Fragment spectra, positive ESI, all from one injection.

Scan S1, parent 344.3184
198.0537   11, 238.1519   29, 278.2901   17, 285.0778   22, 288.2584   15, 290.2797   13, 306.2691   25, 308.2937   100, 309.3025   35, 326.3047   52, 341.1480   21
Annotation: Composition C20H42NO3+; not identified further. This scan alone may not settle the call. RT 324 s.
Fragment ions: 326.3047 = C20H40NO2+ (loss of H2O); 308.2937 = C20H38NO+ (loss of 2 H2O)

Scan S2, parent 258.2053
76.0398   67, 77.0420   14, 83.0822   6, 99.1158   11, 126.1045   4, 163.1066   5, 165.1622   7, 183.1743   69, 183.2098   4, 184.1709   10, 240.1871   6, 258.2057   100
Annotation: [M+H]+ of C14H27NO3; a weak lead is N-Lauroylglycine, CCCCCCCCCCCC(=O)NCC(=O)O or something close to it. RT 328 s.
Structure candidates for C14H27NO3 [M+H]+, most likely first: N-Lauroylglycine, CCCCCCCCCCCC(=O)NCC(=O)O, p=0.66; none of these, p=0.34
Fragment ions: 258.2057 = precursor; 183.2098 = C13H27+ (loss of CHNO3); 183.1743 = C12H23O+ (loss of C2H5NO2); 99.1158 = C7H15+; 76.0398 = C2H6NO2+

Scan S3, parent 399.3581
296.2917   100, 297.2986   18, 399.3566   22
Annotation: Composition C23H47N2O3+; not identified further. This scan alone may not settle the call. Much of the strong signal is not assigned to this ion. RT 352 s.

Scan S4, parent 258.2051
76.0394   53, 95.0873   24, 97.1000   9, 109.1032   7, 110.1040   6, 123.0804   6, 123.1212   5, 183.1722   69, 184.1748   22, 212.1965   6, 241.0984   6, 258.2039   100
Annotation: Composition C14H28NO3+; not identified further. This scan alone may not settle the call. RT 328 s.

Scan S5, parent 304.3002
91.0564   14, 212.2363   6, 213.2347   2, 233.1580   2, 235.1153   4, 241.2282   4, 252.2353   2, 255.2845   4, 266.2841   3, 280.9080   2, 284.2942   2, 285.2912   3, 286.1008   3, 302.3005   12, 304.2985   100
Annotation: Composition C21H38N+; not identified further. This scan alone may not settle the call. RT 341 s.

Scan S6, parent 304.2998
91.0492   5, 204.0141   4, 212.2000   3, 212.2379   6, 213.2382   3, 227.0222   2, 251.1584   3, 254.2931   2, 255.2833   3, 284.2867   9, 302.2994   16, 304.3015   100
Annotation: Ion formula probably C21H38N+. RT 340 s.

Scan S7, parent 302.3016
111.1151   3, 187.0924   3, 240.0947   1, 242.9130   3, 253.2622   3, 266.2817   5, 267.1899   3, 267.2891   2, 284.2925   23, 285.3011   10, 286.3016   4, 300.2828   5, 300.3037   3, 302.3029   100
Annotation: Precursor loses H2O to 284.2925, 2 H2O to 266.2817. No formula scored well. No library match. RT 338 s.

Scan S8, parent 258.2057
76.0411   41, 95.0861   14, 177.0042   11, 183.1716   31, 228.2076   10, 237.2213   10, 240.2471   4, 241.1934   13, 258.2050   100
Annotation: Composition C14H28NO3+; not identified further. This scan alone may not settle the call. RT 327 s.

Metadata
Sample origin: Homo sapiens
Instrument: maXis
Preparation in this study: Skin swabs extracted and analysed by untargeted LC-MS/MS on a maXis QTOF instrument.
Material: skin swab
Clinical group: psoriasis
Title: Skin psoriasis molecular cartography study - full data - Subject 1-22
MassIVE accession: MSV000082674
